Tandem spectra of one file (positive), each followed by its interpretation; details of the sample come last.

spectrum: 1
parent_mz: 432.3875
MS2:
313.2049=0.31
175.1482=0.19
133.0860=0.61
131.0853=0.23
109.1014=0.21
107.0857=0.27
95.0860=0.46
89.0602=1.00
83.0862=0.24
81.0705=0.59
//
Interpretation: Low-mass fragments fit 131.0853 C10H11+, 109.1014 C8H13+, 107.0857 C8H11+, 95.0860 C7H11+, 89.0602 C4H9O2+, 83.0862 C6H11+, 81.0705 C6H9+. Possible markers: 89.0602 (polyethylene glycol unit). Retention 312 s.

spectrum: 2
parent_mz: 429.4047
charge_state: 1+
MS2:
339.3446=0.24
338.3416=1.00 "C22H44NO+"
321.3152=0.46 "C22H41O+"
303.3046=0.39 "C22H39+"
135.1169=0.23 "C10H15+"
109.1015=0.24 "C8H13+"
97.1017=0.30 "C7H13+"
95.0861=0.29 "C7H11+"
91.0580=0.27
83.0861=0.26 "C6H11+"
//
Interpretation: Ion formula probably C25H53N2O3+. A better scan would help confirm this. Confidence 0.76. Retention 312 s.

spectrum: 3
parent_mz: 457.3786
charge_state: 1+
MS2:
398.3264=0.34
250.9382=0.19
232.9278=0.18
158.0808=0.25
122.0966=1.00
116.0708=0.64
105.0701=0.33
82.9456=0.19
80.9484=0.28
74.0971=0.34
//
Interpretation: Low-mass fragments fit 122.0966 C8H12N+, 116.0708 C5H10NO2+, 105.0701 C8H9+, 74.0971 C4H12N+. Retention 310 s.

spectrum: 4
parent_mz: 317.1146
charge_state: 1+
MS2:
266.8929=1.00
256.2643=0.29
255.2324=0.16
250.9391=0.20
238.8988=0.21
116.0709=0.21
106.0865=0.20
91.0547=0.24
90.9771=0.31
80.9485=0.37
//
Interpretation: Low-mass fragments fit 116.0709 C5H10NO2+, 106.0865 C4H12NO2+, 91.0547 C7H7+. Possible markers: 91.0547 (benzyl or tropylium). Retention 311 s.

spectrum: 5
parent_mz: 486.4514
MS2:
345.3187=0.10
344.3155=0.54 "C20H42NO3+"
284.2654=0.07
283.2630=0.43 "C18H35O2+"
220.9346=0.12
106.0865=0.23 "C4H12NO2+"
90.9771=0.17
88.0762=1.00 "C4H10NO+"
80.9484=0.09
57.0706=0.05 "C4H9+"
//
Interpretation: Ion formula probably C29H60NO4+. Confidence 0.51. Retention 312 s.

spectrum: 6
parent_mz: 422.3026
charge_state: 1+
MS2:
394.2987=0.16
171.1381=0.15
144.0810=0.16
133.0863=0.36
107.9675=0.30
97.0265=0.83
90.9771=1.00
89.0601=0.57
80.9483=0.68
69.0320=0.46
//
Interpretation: Composition C23H45KNO3+; not identified further. Another ion of the same compound would help confirm this. Much of the strong signal is not assigned to this ion. Retention 313 s.

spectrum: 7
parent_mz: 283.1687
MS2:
283.1689=0.18 "C19H23O2+ (precursor)"
227.1064=0.17 "C15H15O2+"
135.1168=0.11 "C10H15+"
121.0650=1.00 "C8H9O+"
111.1171=0.10 "C8H15+"
97.1016=0.18 "C7H13+"
95.0860=0.10 "C7H11+"
83.0861=0.15 "C6H11+"
69.0706=0.10 "C5H9+"
57.0707=0.18 "C4H9+"
//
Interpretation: Ion formula probably C19H23O2+. Confidence 0.69. Retention 314 s.

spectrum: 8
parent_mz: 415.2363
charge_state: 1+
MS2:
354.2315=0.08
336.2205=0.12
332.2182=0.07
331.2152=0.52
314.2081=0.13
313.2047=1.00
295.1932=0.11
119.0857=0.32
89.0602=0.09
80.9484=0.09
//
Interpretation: Low-mass fragments fit 119.0857 C9H11+, 89.0602 C4H9O2+. Retention 314 s.

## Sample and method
Organism: Mus musculus
MS platform: Q Exactive Plus
Treatment: acetamiprid
Strain: Neuro-2a
Material: cells
Data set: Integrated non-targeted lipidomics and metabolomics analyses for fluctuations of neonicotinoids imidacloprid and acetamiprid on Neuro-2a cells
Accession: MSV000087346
